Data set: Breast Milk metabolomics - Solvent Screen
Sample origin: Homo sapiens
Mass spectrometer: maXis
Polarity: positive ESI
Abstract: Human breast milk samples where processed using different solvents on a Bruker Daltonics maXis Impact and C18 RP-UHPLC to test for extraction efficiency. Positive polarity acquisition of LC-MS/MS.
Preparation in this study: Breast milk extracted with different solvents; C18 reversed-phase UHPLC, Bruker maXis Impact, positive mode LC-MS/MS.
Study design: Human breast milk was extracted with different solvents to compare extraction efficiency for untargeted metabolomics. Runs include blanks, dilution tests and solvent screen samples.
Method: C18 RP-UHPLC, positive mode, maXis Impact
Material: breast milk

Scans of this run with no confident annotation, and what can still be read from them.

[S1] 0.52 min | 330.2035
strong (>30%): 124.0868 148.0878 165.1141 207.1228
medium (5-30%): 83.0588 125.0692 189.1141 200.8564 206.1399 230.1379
Ranked ion formulas (unconfirmed): C15H28N3O5+, score 0.09.

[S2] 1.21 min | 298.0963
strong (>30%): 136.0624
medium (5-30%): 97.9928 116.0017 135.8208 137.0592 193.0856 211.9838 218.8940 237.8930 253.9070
C11H16N5O3S+; most likely C11H15N5O3S as [M+H]+. No structure assigned. A better scan would help confirm this. Estimated probability 0.72.

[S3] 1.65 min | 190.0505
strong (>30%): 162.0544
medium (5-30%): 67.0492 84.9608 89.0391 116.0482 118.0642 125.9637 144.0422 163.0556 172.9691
C10H8NO3+; most likely C10H7NO3 as [M+H]+. No structure assigned.
